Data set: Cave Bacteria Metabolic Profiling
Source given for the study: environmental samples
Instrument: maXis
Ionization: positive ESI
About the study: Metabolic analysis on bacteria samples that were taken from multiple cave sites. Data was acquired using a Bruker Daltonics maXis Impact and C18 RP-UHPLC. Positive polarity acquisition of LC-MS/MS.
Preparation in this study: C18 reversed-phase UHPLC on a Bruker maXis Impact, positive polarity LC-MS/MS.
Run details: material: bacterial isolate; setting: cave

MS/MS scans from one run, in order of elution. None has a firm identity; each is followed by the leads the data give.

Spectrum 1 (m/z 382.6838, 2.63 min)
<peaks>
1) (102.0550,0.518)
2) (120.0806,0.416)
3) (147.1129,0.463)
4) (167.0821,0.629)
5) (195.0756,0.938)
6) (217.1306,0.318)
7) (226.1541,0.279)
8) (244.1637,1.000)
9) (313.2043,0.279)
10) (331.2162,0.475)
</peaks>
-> Low-mass fragments fit 102.0550 C4H8NO2+.

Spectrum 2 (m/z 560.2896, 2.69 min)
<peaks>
1) (159.0765,0.065) "C6H11N2O3+"
2) (199.1091,0.078) "C9H15N2O3+"
3) (203.1026,0.428) "C8H15N2O4+"
4) (204.1008,0.086) "C12H14NO2+"
5) (205.1053,0.068)
6) (217.1179,1.000) "C9H17N2O4+"
7) (218.1176,0.138) "C13H16NO2+"
8) (231.0973,0.509) "C9H15N2O5+"
9) (232.0989,0.072)
10) (330.1986,0.112) "C10H28N5O7+"
</peaks>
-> Ion C24H42N5O10+, likely [M+H]+ of C24H41N5O10; structure open. Class: Polypeptides.
Chance of each structure for C24H41N5O10 [M+H]+: CCC(C)C(NC(=O)C(CCC(=O)O)NC(=O)C(N)C(C)O)C(=O)N1CCCC1C(=O)NC(C(=O)O)C(C)O (in silico): 10%; CC(C)CC(NC(=O)C(CCC(=O)O)NC(=O)C(N)C(C)O)C(=O)N1CCCC1C(=O)NC(C(=O)O)C(C)O (in silico): 5%; none of these: 85%

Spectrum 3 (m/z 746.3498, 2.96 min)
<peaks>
1) (217.1327,0.408) "C13H17N2O+"
2) (244.1653,0.669) "C11H22N3O3+"
3) (245.1698,0.238)
4) (259.0735,0.241)
5) (412.2144,0.275)
6) (682.3555,0.538)
7) (683.3575,0.196)
8) (705.9802,0.319)
9) (706.9778,0.224)
10) (746.3478,1.000) "C35H52N7O9S+ precursor"
</peaks>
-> Ion C35H52N7O9S+, likely [M+H]+ of C35H51N7O9S; structure open. This scan alone may not settle the call.
Chance of each structure for C35H51N7O9S [M+H]+: CS(=O)CCC(NC(=O)C1CCC(=O)N1)C(=O)N1CCCC1C(=O)NC(Cc1ccccc1)C(=O)N1CCCC1C(=O)NC(CCCCN)C(=O)O (in silico): 15%; none of these: 85%

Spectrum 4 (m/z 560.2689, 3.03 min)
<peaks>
1) (120.0797,0.137) "C8H10N+"
2) (141.1017,0.291) "C7H13N2O+"
3) (169.0967,0.314) "C8H13N2O2+"
4) (217.1316,0.124)
5) (245.1125,1.000) "C10H17N2O5+"
6) (246.1146,0.143)
7) (298.1531,0.083)
8) (316.1616,0.133) "C12H22N5O5+"
9) (392.1797,0.105)
10) (560.2714,0.102) "C27H38N5O8+ precursor"
</peaks>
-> Likely CC(N)C(=O)N1CCCC1C(=O)NC(Cc1ccccc1)C(=O)N1CCCC1C(=O)NC(CCC(=O)O)C(=O)O or a close isomer (C27H37N5O8, [M+H]+).
Chance of each structure for C27H37N5O8 [M+H]+: CC(N)C(=O)N1CCCC1C(=O)NC(Cc1ccccc1)C(=O)N1CCCC1C(=O)NC(CCC(=O)O)C(=O)O: 75%; none of these: 25%

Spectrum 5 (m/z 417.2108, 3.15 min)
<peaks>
1) (84.0810,0.259) "C5H10N+"
2) (85.0285,0.179) "C4H5O2+"
3) (100.0752,0.170) "C5H10NO+"
4) (120.0807,0.347) "C8H10N+"
5) (127.0864,1.000) "C6H11N2O+"
6) (129.0999,0.162)
7) (155.0814,0.877) "C7H11N2O2+"
8) (182.0990,0.246)
9) (223.1467,0.215)
10) (397.1759,0.172)
</peaks>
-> Ion C21H29N4O5+, likely [M+H]+ of C21H28N4O5; structure open. Class: Polypeptides. This scan alone may not settle the call.
Chance of each structure for C21H28N4O5 [M+H]+: NCC(=O)N1CCCC1C(=O)NC(Cc1ccccc1)C(=O)N1CCCC1C(=O)O (in silico): 17%; none of these: 83%

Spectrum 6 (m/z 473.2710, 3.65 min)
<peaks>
1) (110.0701,0.353) "C5H8N3+"
2) (120.0805,0.300) "C8H10N+"
3) (129.0997,0.275)
4) (217.1324,0.329) "C13H17N2O+"
5) (229.1529,1.000) "C11H21N2O3+"
6) (230.1607,0.185)
7) (235.1175,0.219) "C11H15N4O2+"
8) (245.0893,0.214) "C8H13N4O5+"
9) (331.2092,0.197)
10) (376.2235,0.175) "C20H30N3O4+"
</peaks>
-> Best ion formula, uncertain: C25H37N4O5+. This scan alone may not settle the call.
Chance of each structure for C25H36N4O5 [M+H]+: CCC(C)C(NC(=O)C1CCCN1C(=O)C(Cc1ccccc1)NC(=O)C1CCCN1)C(=O)O (in silico): 12%; none of these: 88%

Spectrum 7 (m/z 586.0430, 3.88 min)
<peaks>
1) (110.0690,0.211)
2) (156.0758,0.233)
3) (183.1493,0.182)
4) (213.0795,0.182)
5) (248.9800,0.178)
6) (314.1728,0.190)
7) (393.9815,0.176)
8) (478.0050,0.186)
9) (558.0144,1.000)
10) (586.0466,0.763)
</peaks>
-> Losses from the precursor: C2H4 to 558.0144.

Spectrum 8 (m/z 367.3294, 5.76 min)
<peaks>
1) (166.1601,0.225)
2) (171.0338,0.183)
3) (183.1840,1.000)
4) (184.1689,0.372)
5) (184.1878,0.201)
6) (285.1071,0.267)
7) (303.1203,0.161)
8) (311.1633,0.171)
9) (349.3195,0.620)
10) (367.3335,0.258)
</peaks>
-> Losses from the precursor: H2O to 349.3195. Candidate ion formulas, none certain: C22H43N2O2+ (score 0.71, explains 44%). If right, neutral C22H42N2O2, [M+H]+. Assuming C22H43N2O2+: fragment formulas: 349.3195 C22H41N2O+, 184.1689 C11H22NO+, 183.1840 C11H23N2+, 166.1601 C11H20N+.

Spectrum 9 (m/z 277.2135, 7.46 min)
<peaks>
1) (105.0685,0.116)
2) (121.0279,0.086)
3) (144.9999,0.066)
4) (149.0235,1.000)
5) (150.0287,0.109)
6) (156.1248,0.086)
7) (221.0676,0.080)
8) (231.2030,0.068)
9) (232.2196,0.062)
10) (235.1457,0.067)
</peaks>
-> Unassigned.

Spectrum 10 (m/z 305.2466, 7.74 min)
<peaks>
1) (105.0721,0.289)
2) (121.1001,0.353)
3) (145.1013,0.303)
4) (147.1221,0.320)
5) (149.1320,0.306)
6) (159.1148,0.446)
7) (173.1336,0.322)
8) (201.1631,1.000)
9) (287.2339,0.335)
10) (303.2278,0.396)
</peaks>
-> Composition C20H33O2+; not identified further. Some main peaks are unassigned, so the spectrum may be mixed.

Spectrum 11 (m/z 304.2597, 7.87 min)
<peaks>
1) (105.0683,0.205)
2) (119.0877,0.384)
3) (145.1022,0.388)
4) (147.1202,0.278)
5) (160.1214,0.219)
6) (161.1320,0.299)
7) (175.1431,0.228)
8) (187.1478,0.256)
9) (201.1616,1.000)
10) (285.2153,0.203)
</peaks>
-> Best ion formula, uncertain: C20H34NO+. This ion alone may not settle the call.

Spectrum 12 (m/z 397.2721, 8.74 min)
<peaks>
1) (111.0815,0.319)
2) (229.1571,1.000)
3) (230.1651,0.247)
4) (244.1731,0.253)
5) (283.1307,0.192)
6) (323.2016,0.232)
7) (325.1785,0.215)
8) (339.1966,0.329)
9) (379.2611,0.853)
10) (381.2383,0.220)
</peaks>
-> Losses from the precursor: H2O to 379.2611. Candidate ion formulas, none certain: C24H38NaO3+ (score 0.13, explains 79%).

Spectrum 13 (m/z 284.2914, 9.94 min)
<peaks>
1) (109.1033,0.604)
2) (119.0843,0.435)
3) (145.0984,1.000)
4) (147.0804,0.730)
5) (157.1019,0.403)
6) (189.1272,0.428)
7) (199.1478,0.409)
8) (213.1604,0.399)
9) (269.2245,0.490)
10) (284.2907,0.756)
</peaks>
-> Unassigned.

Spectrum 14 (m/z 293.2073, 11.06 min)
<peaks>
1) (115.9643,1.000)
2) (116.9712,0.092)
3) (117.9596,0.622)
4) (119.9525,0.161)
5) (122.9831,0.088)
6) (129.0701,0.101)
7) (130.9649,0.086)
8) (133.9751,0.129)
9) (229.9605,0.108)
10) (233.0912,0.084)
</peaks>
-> Unknown.
